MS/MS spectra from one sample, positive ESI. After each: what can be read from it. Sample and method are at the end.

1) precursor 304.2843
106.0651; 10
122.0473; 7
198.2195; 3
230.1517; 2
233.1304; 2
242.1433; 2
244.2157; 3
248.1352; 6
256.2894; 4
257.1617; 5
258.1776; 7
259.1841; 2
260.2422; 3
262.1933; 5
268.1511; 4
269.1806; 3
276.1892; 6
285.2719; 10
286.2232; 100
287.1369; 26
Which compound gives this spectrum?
Best ion formula, uncertain: C17H38NO3+. A better scan would help confirm this. Much of the strong signal is not assigned to this ion. tR 11.8 min.

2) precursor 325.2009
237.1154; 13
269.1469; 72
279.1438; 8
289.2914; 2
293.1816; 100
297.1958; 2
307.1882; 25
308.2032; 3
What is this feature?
Best ion formula, uncertain: C18H29O5+. A better scan would help confirm this. Much of the strong signal is not assigned to this ion. tR 11.9 min.

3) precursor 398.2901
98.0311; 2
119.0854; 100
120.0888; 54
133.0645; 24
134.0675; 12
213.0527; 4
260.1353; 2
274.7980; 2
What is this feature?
Best ion formula, uncertain: C22H40NO5+. A better scan would help confirm this. tR 12.1 min.
Peaks:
  119.0854 C9H11+
  133.0645 C9H9O+

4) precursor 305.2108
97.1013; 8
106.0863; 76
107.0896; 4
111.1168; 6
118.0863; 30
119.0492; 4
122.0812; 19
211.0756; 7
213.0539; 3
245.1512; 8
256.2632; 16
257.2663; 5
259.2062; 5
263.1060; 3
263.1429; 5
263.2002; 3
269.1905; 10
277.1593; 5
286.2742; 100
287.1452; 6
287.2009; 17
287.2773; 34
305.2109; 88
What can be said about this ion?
Likely formula C19H28O3 ([M+H]+, ion C19H29O3+). tR 11.6 min.

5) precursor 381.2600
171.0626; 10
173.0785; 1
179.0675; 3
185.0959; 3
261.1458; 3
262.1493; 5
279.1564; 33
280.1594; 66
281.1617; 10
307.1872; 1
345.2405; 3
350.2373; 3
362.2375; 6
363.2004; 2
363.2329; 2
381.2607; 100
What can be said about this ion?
Best ion formula, uncertain: C20H38NaO5+. This ion alone may not settle the call. tR 12.0 min.

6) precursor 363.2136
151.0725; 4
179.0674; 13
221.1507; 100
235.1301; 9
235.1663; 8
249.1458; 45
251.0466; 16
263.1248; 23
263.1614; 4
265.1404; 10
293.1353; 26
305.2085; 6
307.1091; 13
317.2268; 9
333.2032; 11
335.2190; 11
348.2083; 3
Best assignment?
Mass differences fit CO to 335.2190, CH2O to 333.2032. tR 11.7 min.

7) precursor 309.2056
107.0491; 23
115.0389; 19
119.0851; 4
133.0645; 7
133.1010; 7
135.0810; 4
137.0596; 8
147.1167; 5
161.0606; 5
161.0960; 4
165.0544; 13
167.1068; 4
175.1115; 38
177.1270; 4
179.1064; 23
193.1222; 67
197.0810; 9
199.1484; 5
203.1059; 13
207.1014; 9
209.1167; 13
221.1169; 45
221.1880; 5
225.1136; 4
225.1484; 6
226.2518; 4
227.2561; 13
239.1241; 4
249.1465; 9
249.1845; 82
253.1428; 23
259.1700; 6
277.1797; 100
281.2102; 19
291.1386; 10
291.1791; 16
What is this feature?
Likely formula C18H28O4 ([M+H]+, ion C18H29O4+). tR 11.7 min.
Peaks:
  107.0491 C7H7O+
  115.0389 C5H7O3+
  133.0645 C9H9O+
  133.1010 C10H13+
  137.0596 C8H9O2+
  147.1167 C11H15+
  165.0544 C9H9O3+
  167.1068 C10H15O2+
  175.1115 C12H15O+
  177.1270 C12H17O+
  179.1064 C11H15O2+
  193.1222 C12H17O2+
  197.0810 C10H13O4+
  199.1484 C15H19+
  207.1014 C12H15O3+
  209.1167 C12H17O3+
  221.1169 C13H17O3+ (loss of C5H12O)
  225.1484 C13H21O3+ (loss of C5H8O)
  249.1845 C16H25O2+ (loss of C2H4O2)
  253.1428 C14H21O4+ (loss of C4H8)
  259.1700 C17H23O2+ (loss of CH6O2)
  277.1797 C17H25O3+ (loss of CH4O)
  281.2102 C17H29O3+ (loss of CO)

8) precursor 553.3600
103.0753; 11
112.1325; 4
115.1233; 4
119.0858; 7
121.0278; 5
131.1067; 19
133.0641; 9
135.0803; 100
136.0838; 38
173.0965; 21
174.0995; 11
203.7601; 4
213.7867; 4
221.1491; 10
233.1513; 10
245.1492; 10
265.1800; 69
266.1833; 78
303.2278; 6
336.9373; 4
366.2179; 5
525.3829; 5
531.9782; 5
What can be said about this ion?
Low-mass fragments fit 135.0803 C9H11O+, 131.1067 C7H15O2+, 119.0858 C9H11+, 103.0753 C5H11O2+. Ranked ion formulas (unconfirmed): C26H54N2O8P+ (82% of fragment height). tR 11.7 min.

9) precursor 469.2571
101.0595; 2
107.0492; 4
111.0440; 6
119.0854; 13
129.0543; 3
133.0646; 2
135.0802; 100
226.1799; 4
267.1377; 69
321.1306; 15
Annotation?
Best ion formula, uncertain: C28H37O6+. A better scan would help confirm this. tR 12.0 min.
Peaks:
  107.0492 C7H7O+
  111.0440 C6H7O2+
  119.0854 C9H11+
  135.0802 C9H11O+
  267.1377 C18H19O2+

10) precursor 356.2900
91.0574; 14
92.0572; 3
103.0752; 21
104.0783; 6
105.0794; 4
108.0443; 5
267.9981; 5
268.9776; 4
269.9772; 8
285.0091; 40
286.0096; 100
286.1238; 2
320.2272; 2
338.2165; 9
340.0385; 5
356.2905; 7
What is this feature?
Low-mass fragments fit 108.0443 C6H6NO+, 103.0752 C5H11O2+. tR 11.6 min.

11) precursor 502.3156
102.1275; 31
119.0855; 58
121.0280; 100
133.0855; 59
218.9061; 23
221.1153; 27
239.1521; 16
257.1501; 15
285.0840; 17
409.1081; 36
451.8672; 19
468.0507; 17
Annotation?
Best ion formula, uncertain: C29H44NO6+. A better scan would help confirm this. tR 12.2 min.
Peaks:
  102.1275 C6H16N+
  119.0855 C9H11+
  121.0280 C7H5O2+
  239.1521 C13H21NO3+•

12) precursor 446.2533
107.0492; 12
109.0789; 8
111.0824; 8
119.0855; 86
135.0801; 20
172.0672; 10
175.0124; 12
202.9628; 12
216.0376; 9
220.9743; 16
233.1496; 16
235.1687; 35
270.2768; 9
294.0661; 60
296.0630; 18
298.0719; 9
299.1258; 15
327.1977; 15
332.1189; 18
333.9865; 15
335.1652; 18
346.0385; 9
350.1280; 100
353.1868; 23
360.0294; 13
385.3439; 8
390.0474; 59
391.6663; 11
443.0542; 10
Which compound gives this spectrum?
Best ion formula, uncertain: C25H36NO6+. A better scan would help confirm this. tR 11.8 min.

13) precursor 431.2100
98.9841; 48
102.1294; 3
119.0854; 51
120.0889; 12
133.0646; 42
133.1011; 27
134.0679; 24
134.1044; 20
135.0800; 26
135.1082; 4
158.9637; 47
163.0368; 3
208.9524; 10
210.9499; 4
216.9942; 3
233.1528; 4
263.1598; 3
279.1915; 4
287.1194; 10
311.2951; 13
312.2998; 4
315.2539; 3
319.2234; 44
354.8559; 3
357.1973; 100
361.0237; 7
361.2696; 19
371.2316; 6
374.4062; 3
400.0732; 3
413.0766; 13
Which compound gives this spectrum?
Low-mass fragments fit 135.0800 C9H11O+, 133.1011 C10H13+, 119.0854 C9H11+. tR 11.5 min.

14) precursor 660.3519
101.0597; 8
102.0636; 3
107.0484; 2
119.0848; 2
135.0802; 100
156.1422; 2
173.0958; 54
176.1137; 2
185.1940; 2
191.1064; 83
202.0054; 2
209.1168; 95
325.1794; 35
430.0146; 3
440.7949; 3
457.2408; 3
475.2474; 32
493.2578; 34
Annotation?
[M+NH4]+ of C39H46O8, probably CC(C)(c1ccc(OCC(O)CO)cc1)c1ccc(OCC(O)COc2ccc(C(C)(C)c3ccc(OCC4CO4)cc3)cc2)cc1. Likely class: Benzene and substituted derivatives. tR 11.6 min.
Peaks:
  101.0597 C5H9O2+
  135.0802 C9H11O+
  173.0958 C12H13O+
  191.1064 C12H15O2+ (*C(C)(C)c1ccc(OCC2CO2)cc1)
  209.1168 C12H17O3+ (*C(C)(C)c1ccc(OCC(O)CO)cc1)
  325.1794 C21H25O3+
  475.2474 C30H35O5+
  493.2578 C30H37O6+
Possible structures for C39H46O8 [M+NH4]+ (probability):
  CC(C)(c1ccc(OCC(O)CO)cc1)c1ccc(OCC(O)COc2ccc(C(C)(C)c3ccc(OCC4CO4)cc3)cc2)cc1 (77%)
  other (23%)

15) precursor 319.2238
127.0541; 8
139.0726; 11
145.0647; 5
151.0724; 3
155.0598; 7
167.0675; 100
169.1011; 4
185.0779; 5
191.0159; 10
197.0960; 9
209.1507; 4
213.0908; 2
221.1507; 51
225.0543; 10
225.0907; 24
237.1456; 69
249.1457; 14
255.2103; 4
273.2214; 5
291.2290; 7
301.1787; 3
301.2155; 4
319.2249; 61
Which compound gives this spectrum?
Unassigned. tR 12.1 min.

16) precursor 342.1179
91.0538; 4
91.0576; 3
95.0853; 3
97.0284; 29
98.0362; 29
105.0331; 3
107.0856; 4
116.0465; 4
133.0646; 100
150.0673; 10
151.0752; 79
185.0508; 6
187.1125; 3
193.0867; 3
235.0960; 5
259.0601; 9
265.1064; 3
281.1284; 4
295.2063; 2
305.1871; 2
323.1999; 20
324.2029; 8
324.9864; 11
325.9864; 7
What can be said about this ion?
Ranked ion formulas (unconfirmed): C15H20NO8+ (69% of fragment height). Under C15H20NO8+: main product ions: 259.0601 C14H11O5+, 235.0960 C13H15O4+, 151.0752 C9H11O2+, 133.0646 C9H9O+, 107.0856 C8H11+, 97.0284 C5H5O2+. tR 12.3 min.

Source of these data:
Source: Homo sapiens
Instrument: LTQ Orbitrap Velos
Preparation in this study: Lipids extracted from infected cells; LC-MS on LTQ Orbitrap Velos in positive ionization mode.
Treatment: icSARS-CoV delta ORF6 mutant infection
Material: cells
Time: 24 h post-infection
Dose: MOI 5
Method: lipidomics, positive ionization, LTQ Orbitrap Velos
Strain: 2B4
Data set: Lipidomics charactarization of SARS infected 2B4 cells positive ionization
Keywords: proteomics
